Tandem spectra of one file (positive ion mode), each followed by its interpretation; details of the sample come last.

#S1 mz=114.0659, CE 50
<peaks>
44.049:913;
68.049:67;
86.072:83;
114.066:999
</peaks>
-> [M+H]+ of C4H7N3O, probably Creatinine, CN1CC(=O)NC1=N. Class: Carboxylic acids and derivatives. (p = 0.84). Eluted at 2.4 min.
Fragment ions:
m/z 44.049 C2H6N+
m/z 86.072 C3H8N3+
m/z 114.066 precursor
Structure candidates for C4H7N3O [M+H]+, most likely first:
Creatinine, CN1CC(=O)NC1=N: 84%
other: 16%

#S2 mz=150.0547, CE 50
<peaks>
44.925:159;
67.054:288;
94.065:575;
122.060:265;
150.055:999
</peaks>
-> The ion is C8H8NO2+. (p = 1.00). Eluted at 2.4 min.
Fragment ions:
m/z 67.054 C5H7+
m/z 94.065 C6H8N+
m/z 122.060 C7H8NO+
m/z 150.055 precursor
Structure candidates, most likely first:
Pyridoxal, Cc1ncc(CO)c(C=O)c1O as [M+H-H2O]+: 27%
3-methyl-2H-furo[3,2-c]pyridin-4-one, CC1=C2C(=O)N=CC=C2OC1 as [M+H]+: 3%
other: 70%

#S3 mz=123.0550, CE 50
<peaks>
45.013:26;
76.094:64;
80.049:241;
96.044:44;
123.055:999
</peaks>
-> [M+H]+ of C6H6N2O; a weak lead is Isonicotinamide, NC(=O)c1ccncc1 or something close to it. (p = 0.53). Eluted at 2.4 min.
Fragment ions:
m/z 80.049 C5H6N+
m/z 96.044 C5H6NO+
m/z 123.055 precursor
Structure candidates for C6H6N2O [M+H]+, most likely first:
Nicotinamide, NC(=O)c1cccnc1: 30%
Isonicotinamide, NC(=O)c1ccncc1: 30%
other: 40%

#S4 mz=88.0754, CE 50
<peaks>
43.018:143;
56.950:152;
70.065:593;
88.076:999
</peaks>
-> C4H10NO+; most likely C4H9NO as [M+H]+. No structure assigned. (p = 0.83). Eluted at 2.4 min.
Fragment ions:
m/z 43.018 C2H3O+
m/z 70.065 C4H8N+
m/z 88.076 precursor
Structure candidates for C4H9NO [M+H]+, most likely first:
2-(1-Aziridinyl)ethanol, OCCN1CC1: 23%
other: 77%

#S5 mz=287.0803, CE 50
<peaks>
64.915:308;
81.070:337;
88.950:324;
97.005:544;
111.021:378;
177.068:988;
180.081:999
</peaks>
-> Best ion formula, uncertain: C9H21O6P2+. (p = 0.70). Eluted at 2.4 min.
Fragment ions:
m/z 81.070 C6H9+
m/z 97.005 CH6O3P+
m/z 111.021 C2H8O3P+
m/z 177.068 C7H14O3P+
Structure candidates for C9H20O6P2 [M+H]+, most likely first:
CCC1(COP(C)(=O)OC)COP(C)(=O)OC1: 37%
other: 63%

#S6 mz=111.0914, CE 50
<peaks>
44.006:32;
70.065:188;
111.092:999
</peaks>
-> The ion is C6H11N2+. This scan alone may not settle the call. (p = 0.97). Eluted at 2.4 min.
Fragment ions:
m/z 70.065 C4H8N+
m/z 111.092 precursor

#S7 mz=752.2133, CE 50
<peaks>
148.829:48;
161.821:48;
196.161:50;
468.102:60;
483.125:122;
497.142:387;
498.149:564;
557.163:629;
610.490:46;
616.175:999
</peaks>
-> Candidate ion formulas, none certain: C32H38N3O18+ (score 0.69, explains 81%). If right, neutral C32H37N3O18, [M+H]+. Under C32H38N3O18+: assigned ions: 616.175 C28H30N3O13+, 498.149 C24H24N3O9+, 483.125 C20H23N2O12+. Eluted at 2.4 min.

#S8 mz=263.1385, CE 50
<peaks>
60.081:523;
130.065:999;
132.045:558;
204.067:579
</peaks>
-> Best ion formula, uncertain: C14H19N2O3+. (p = 0.57). Eluted at 2.4 min.
Fragment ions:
m/z 60.081 C3H10N+
m/z 130.065 C9H8N+
m/z 132.045 C8H6NO+
Structure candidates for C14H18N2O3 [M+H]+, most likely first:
C[N+](C)(C)C(Cc1c[nH]c2ccc(O)cc12)C(=O)[O-]: 11%
other: 89%

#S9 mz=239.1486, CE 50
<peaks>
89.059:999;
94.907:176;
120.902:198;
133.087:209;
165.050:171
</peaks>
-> [M+H]+ of C10H22O6; best candidate, uncertain: pentaethylene glycol, OCCOCCOCCOCCOCCO. (p = 0.52). Eluted at 2.5 min.
Fragment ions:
m/z 89.059 C4H9O2+
m/z 133.087 C6H13O3+
Structure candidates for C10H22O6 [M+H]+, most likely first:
pentaethylene glycol, OCCOCCOCCOCCOCCO: 52%
other: 48%

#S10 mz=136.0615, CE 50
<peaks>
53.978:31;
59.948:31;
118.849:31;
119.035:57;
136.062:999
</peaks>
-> The ion is C5H6N5+. Eluted at 2.5 min.

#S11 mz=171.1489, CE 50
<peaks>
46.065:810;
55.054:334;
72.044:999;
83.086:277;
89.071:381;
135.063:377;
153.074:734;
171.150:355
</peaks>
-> [M+H]+ of C9H18N2O, probably 3-Cyclohexyl-1,1-dimethylurea, CN(C)C(=O)NC1CCCCC1. Class: Organic carbonic acids and derivatives. (p = 0.89). Eluted at 2.5 min.
Fragment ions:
m/z 46.065 C2H8N+
m/z 55.054 C4H7+
m/z 72.044 C3H6NO+
m/z 83.086 C6H11+ (piece *C1CCCCC1)
m/z 89.071 C3H9N2O+
m/z 171.150 precursor
Structure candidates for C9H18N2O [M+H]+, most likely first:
3-Cyclohexyl-1,1-dimethylurea, CN(C)C(=O)NC1CCCCC1: 89%
other: 11%

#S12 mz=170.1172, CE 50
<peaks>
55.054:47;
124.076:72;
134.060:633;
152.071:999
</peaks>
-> Best ion formula, uncertain: C9H16NO2+. This scan alone may not settle the call. Some main peaks are unassigned, so the spectrum may be mixed. The spectrum may be mixed. Eluted at 2.5 min.

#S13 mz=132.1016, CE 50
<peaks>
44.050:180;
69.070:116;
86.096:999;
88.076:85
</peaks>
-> Likely Leucine, CC(C)CC(N)C(=O)O or a close isomer (C6H13NO2, [M+H]+). Class: Carboxylic acids and derivatives. (p = 0.82). Eluted at 2.5 min.
Fragment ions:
m/z 44.050 C2H6N+
m/z 69.070 C5H9+
m/z 86.096 C5H12N+
m/z 88.076 C4H10NO+
Structure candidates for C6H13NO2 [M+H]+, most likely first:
Leucine, CC(C)CC(N)C(=O)O: 82%
other: 18%

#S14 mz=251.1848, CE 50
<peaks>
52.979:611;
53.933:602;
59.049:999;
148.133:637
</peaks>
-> Best ion formula, uncertain: C12H27O5+. Some main peaks are unassigned, so the spectrum may be mixed. Eluted at 2.5 min.

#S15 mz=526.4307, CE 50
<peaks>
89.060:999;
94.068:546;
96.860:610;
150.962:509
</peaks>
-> Best ion formula, uncertain: C27H60NO8+. This scan alone may not settle the call. Some main peaks are unassigned, so the spectrum may be mixed. Eluted at 2.5 min.

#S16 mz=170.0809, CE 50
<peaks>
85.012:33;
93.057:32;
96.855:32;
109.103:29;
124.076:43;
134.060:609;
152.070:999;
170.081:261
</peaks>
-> [M+H]+ of C8H11NO3, probably pyridoxine, Cc1ncc(CO)c(CO)c1O. Class: Pyridines and derivatives. (p = 0.90). Eluted at 2.5 min.
Fragment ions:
m/z 124.076 C7H10NO+
m/z 134.060 C8H8NO+
m/z 152.070 C8H10NO2+
m/z 170.081 precursor
Structure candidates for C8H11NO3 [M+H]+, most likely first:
pyridoxine, Cc1ncc(CO)c(CO)c1O: 90%
other: 10%

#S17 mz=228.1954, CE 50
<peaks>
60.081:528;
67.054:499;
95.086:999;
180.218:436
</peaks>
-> C13H26NO2+; most likely C13H25NO2 as [M+H]+. No structure assigned. (p = 0.72). Eluted at 2.5 min.
Fragment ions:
m/z 60.081 C3H10N+
m/z 67.054 C5H7+
m/z 95.086 C7H11+

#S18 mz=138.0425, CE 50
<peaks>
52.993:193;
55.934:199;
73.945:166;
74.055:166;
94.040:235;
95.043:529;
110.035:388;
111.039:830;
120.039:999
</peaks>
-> Small ions: 110.035 C4H4N3O+, 94.040 C4H4N3+. The spectrum may be mixed. Eluted at 2.5 min.

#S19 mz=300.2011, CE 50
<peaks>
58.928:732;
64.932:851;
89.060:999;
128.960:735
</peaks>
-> The ion is C12H30NO7+. This scan alone may not settle the call. Some main peaks are unassigned, so the spectrum may be mixed. Eluted at 2.5 min.

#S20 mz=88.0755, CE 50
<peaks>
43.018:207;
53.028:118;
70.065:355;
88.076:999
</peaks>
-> C4H10NO+; most likely C4H9NO as [M+H]+. No structure assigned. (p = 0.90). Eluted at 2.5 min.
Fragment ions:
m/z 43.018 C2H3O+
m/z 70.065 C4H8N+
m/z 88.076 precursor
Structure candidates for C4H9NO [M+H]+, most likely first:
2-(1-Aziridinyl)ethanol, OCCN1CC1: 32%
3-aminobut-3-en-2-ol, C=C(N)C(C)O: 4%
(1-methylaziridin-2-yl)methanol, CN1CC1CO: 3%
other: 61%

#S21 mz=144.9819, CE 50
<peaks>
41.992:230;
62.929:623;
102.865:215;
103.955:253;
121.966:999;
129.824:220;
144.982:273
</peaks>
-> Reads as inorganic or metal-containing ion. (p = 0.80). Eluted at 2.5 min.

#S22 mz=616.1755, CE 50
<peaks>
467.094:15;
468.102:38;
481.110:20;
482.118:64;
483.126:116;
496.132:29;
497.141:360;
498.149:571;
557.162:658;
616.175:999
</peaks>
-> Candidate ion formulas, none certain: C24H36NNaO14P+ (score 0.30, explains 100%). Eluted at 2.5 min.

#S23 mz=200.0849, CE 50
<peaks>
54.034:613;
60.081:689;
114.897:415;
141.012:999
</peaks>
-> Best ion formula, uncertain: C8H14N3OS+. (p = 0.89). Eluted at 2.5 min.
Fragment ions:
m/z 54.034 C3H4N+
m/z 60.081 C3H10N+
m/z 141.012 C5H5N2OS+

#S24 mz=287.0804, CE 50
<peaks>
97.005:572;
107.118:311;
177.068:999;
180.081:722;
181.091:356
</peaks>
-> [M+H]+ of C9H20O6P2; best candidate, uncertain: CCC1(COP(C)(=O)OC)COP(C)(=O)OC1. This scan alone may not settle the call. (p = 0.65). Eluted at 2.5 min.
Fragment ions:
m/z 97.005 CH6O3P+
m/z 177.068 C7H14O3P+
Structure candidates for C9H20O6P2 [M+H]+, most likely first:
CCC1(COP(C)(=O)OC)COP(C)(=O)OC1: 65%
other: 35%

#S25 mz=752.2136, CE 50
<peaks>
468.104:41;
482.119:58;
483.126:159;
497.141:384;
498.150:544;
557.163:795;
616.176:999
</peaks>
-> Candidate ion formulas, none certain: C32H38N3O18+ (score 0.73, explains 97%). If right, neutral C32H37N3O18, [M+H]+. Under C32H38N3O18+: fragment formulas: 616.176 C28H30N3O13+, 498.150 C24H24N3O9+, 482.119 C23H20N3O9+, 468.104 C22H18N3O9+. Eluted at 2.5 min.

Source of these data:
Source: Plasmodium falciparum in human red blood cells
Mass spectrometer: Thermo Orbitrap Exploris 240
Strain: PfD7-GFP
Health: infected
Treatment: vehicle (DMSO)
Time: 12 h
Material: red blood cells
Run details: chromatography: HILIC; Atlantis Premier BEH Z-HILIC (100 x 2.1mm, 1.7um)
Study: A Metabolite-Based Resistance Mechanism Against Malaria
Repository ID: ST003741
